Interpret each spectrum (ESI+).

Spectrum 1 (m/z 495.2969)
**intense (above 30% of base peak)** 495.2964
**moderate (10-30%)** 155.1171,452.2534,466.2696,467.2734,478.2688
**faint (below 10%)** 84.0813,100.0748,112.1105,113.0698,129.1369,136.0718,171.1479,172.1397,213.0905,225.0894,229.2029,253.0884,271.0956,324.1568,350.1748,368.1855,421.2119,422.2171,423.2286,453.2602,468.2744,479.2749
Precursor loses NH3 to 478.2688. Low-mass fragments fit 171.1479 C9H19N2O+, 155.1171 C8H15N2O+, 129.1369 C7H17N2+, 113.0698 C5H9N2O+, 112.1105 C7H14N+, 100.0748 C5H10NO+. It comes off at 169 s.

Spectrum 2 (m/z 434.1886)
**intense (above 30% of base peak)** 169.0964 [C8H13N2O2+],201.0675,434.1864 [precursor]
**moderate (10-30%)** 127.0852 [C6H11N2O+],257.1968,323.1563,374.1678,392.1769
**faint (below 10%)** 72.0791 [C4H10N+],112.1110 [C7H14N+],146.0241,150.0020 [C4H8NOS2+],159.0594,183.1150 [C14H15+],215.0822 [C9H15N2O2S+],235.0562,240.1694 [C12H22N3O2+],266.0977 [C9H20N3O2S2+],271.1599,272.1411 [C12H22N3O2S+],289.1686,306.1271 [C12H24N3O2S2+],347.1577 [C13H25N5O4S+•],375.1565,389.1620 [C16H29N4O3S2+ loss of CH3NO],406.1958,416.1752 [C17H30N5O3S2+ loss of H2O],417.1757
Ion C17H32N5O4S2+, likely [M+H]+ of C17H31N5O4S2; structure open. This scan alone may not settle the call. Confidence 0.79. It comes off at 25 s.

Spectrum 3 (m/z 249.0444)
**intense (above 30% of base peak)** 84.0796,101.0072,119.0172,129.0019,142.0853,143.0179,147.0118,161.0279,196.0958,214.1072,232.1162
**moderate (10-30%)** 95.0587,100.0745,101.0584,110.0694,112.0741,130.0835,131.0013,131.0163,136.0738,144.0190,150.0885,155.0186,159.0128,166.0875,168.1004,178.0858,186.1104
Low-mass fragments fit 95.0587 C5H7N2+. It comes off at 14 s.

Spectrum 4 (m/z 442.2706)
**intense (above 30% of base peak)** 206.1168 [C12H16NO2+]
**moderate (10-30%)** 107.0490 [C7H7O+],205.1314 [C12H17N2O+],207.1199,277.1882 [C16H25N2O2+],442.2682 [precursor]
**faint (below 10%)** 72.0788,84.0783,86.0955,100.0753,116.0695,147.1092,149.0596,156.0756 [C6H10N3O2+],185.0793,220.1343,223.1424,276.2037 [C16H26N3O+],278.1949,294.2151 [C16H28N3O2+],295.2175,425.2426,426.2519,440.2039
Ion C25H36N3O4+, likely [M+H]+ of C25H35N3O4; structure open. Likely class: Phenols. Confidence 0.85. It comes off at 186 s.
Possible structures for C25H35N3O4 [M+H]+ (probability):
NCCCCN(CCCNC(=O)CCc1ccc(O)cc1)C(=O)CCc1ccc(O)cc1 (in silico) (11%)
O=C(CCc1ccc(O)cc1)NCCCCNCCCNC(=O)CCc1ccc(O)cc1 (in silico) (5%)
other (84%)

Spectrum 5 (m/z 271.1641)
**intense (above 30% of base peak)** 271.1642 [precursor]
**moderate (10-30%)** 136.0749 [C8H10NO+]
**faint (below 10%)** 82.0653 [C5H8N+],83.0490 [C5H7O+],94.0635 [C6H8N+],98.0949 [C6H12N+],108.0794 [C7H10N+],112.9885,126.0924,130.9989,137.0750,144.1006 [C7H14NO2+],149.0110,152.0745,154.0839 [C8H12NO2+],171.1108 [C8H15N2O2+],172.0989,174.8994,178.0851 [C10H12NO2+ loss of C3H11NO2],253.1549
Ion C13H23N2O4+, likely [M+H]+ of C13H22N2O4; structure open. Confidence 0.74. It comes off at 135 s.
Possible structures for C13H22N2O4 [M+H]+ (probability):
O=C(O)CCCCN=CCC=NCCCCC(=O)O (in silico) (10%)
other (90%)

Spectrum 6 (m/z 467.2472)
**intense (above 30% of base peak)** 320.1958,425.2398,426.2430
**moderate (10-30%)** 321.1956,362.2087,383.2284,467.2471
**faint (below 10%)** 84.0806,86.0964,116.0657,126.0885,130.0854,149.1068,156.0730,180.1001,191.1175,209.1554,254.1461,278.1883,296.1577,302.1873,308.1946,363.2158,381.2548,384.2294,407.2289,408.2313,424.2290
Low-mass fragments fit 130.0854 C6H12NO2+, 84.0806 C5H10N+. It comes off at 199 s.

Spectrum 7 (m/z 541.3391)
**intense (above 30% of base peak)** 191.0682 [C11H11O3+],377.2536 [C25H33N2O+],541.3370 [precursor]
**moderate (10-30%)** 112.1114 [C7H14N+],129.1369 [C7H17N2+],248.1259 [C14H18NO3+],362.2459 [C25H32NO+]
**faint (below 10%)** 98.0957 [C6H12N+],130.0862,151.0737 [C9H11O2+],155.0801 [C7H11N2O2+],155.1179,163.0727,189.0861,192.0717,227.1041 [C15H15O2+],247.1418 [C14H19N2O2+],277.1915 [C21H25+],278.1971,303.1769,319.2043 [C23H27O+],320.2031,351.2732,360.2315,378.2589,393.2845,467.2608,524.3123
Ion C30H45N4O5+, likely [M+H]+ of C30H44N4O5; structure open. Confidence 0.87. It comes off at 173 s.

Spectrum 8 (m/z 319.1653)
**intense (above 30% of base peak)** 219.1115 [C12H15N2O2+],319.1641 [precursor]
**moderate (10-30%)** 119.0603
**faint (below 10%)** 83.0497,84.0782,101.0571,110.0711,131.0035,173.1069,216.0662,220.1122,276.2084,310.9225
Ion formula probably C17H23N2O4+. This scan alone may not settle the call. Confidence 0.73. It comes off at 153 s.

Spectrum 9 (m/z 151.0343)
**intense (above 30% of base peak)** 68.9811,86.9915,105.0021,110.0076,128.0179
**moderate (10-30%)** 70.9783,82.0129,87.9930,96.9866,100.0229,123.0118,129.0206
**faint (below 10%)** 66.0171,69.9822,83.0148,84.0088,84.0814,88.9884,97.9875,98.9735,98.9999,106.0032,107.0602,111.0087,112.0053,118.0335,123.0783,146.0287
Likely magnesium adduct ion: MgC5H7N2O2+. Confidence 0.53. It comes off at 13 s.

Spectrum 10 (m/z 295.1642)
**intense (above 30% of base peak)** 195.1117 [C10H15N2O2+],295.1642 [precursor]
**moderate (10-30%)** 133.0755 [C8H9N2+]
**faint (below 10%)** 83.0471,95.0581,101.0595 [C5H9O2+],121.0738,132.0660,177.1006 [C10H13N2O+],178.0885,196.1131,214.9142,221.9271,293.1468
Ion formula probably C15H23N2O4+. Confidence 0.61. It comes off at 140 s.

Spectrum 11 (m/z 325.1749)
**intense (above 30% of base peak)** 225.1224 [C11H17N2O3+],325.1747 [precursor]
**moderate (10-30%)** 207.1118 [C11H15N2O2+]
**faint (below 10%)** 84.0805 [C5H10N+],101.0594 [C5H9O2+],110.0707,125.0713,126.0537 [C6H8NO2+],137.0714,141.1004,148.1084,156.0751,163.0837,166.0877,176.0798,179.0791,189.1029,208.1172,226.1246,227.1266,237.1190,244.9265,249.1035,261.1614,280.9375,303.1356,307.1622 [C16H23N2O4+ loss of H2O],308.1674
Ion C16H25N2O5+, likely [M+H]+ of C16H24N2O5; structure open. This scan alone may not settle the call. Confidence 0.73. It comes off at 164 s.

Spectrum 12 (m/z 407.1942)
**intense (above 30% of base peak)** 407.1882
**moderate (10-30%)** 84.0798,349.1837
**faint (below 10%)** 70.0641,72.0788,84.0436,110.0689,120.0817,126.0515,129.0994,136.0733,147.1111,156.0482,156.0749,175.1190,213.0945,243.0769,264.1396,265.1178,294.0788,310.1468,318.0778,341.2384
Low-mass fragments fit 156.0749 C6H10N3O2+, 147.1111 C6H15N2O2+, 84.0798 C5H10N+, 84.0436 C4H6NO+, 70.0641 C4H8N+. Possible markers: 84.0798 (lysine or pipecolate immonium), 84.0436 (glutamate or glutamine fragment), 70.0641 (proline immonium). It comes off at 172 s.

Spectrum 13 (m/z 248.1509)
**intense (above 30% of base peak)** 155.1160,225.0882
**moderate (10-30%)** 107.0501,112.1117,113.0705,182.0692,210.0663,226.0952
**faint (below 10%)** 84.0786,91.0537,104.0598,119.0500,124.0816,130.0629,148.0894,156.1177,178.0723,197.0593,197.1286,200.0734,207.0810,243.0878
Low-mass fragments fit 113.0705 C5H9N2O+, 112.1117 C7H14N+. It comes off at 170 s.

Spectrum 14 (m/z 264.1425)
**intense (above 30% of base peak)** 200.1271 [C10H18NO3+ loss of CH2O2 + H2O]
**moderate (10-30%)** 84.0800 [C5H10N+],122.0712 [C8H10O+•],128.1068 [C7H14NO+],131.0565,135.0898,147.0899,152.0579,165.1025,182.1158 [C10H16NO2+ loss of CH6O4],190.0724,201.1316,218.1396,228.1230,235.1424
**faint (below 10%)** 70.0633,87.0280,98.0944,99.0429 [C5H7O2+],110.0683,126.0507,132.0640 [C5H10NO3+],132.0836,134.0575,150.0871,180.0974,210.1107 [C11H16NO3+ loss of 3 H2O],246.1323 [C11H20NO5+ loss of H2O]
Ion C11H22NO6+, likely [M+H]+ of C11H21NO6; structure open. This scan alone may not settle the call. Confidence 0.79. It comes off at 24 s.

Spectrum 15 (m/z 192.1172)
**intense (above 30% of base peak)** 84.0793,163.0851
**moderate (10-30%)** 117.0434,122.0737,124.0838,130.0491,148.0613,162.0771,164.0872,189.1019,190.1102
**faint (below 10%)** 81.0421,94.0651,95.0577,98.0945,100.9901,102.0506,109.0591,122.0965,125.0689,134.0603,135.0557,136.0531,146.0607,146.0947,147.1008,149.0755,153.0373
Unknown. It comes off at 20 s.

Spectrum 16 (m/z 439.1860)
**intense (above 30% of base peak)** 201.0550,256.0592 [C14H10NO4+],323.0925 [C22H13NO2+•],422.1582 [C24H24NO6+ loss of NH3]
**moderate (10-30%)** 110.0696,147.0425 [C9H7O2+],257.0634,291.0665,298.1089,324.0992 [C22H14NO2+],394.1653,439.1870 [precursor]
**faint (below 10%)** 70.0634,86.0938,127.0399,129.1056,136.0732,146.0931,202.0559,206.1167 [C12H16NO2+],263.0686 [C17H11O3+],269.1336,297.1087 [C18H17O4+],305.0749 [C14H13N2O6+],341.0873 [C21H13N2O3+ loss of C3H14O3],384.1568,423.1602
Ion C24H27N2O6+, likely [M+H]+ of C24H26N2O6; structure open. Confidence 0.83. It comes off at 196 s.

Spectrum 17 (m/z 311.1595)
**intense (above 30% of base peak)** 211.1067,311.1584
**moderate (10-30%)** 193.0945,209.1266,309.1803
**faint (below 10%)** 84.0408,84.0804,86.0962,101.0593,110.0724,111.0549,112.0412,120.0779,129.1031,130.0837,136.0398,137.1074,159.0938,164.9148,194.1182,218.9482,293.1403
Low-mass fragments fit 111.0549 C5H7N2O+, 101.0593 C5H9O2+, 86.0962 C5H12N+, 84.0804 C5H10N+. Possible markers: 84.0804 (lysine or pipecolate immonium). It comes off at 157 s.

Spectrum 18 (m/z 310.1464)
**intense (above 30% of base peak)** 146.0252 [C5H8NO2S+],310.1457 [precursor]
**moderate (10-30%)** 100.0208 [C4H6NS+]
**faint (below 10%)** 84.0812,109.0993 [C8H13+],110.0698,116.0712,127.0848,147.0338,165.1069,230.8923,260.9297
Ion formula probably C16H24NO3S+. Confidence 0.51. It comes off at 137 s.
Possible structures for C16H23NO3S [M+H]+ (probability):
CCC(C)(C)c1ccc(OCC2NC(C(=O)O)CS2)cc1 (16%)
Cc1ccc(C(C)(C)C)c(OCC2NC(C(=O)O)CS2)c1 (6%)
other (78%)

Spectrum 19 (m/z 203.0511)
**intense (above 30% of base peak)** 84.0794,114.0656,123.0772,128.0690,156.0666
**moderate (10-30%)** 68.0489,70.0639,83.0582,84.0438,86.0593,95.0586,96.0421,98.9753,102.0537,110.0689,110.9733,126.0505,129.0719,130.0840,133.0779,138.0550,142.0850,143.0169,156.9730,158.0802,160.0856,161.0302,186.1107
Unassigned. It comes off at 14 s.

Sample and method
Organism or sample type: Mus musculus
Acquired on: maXis
Sample metadata: genotype: TH-Cre; material: feces; time: day 9 of C21; treatment: control virus (no DREADD) with C21
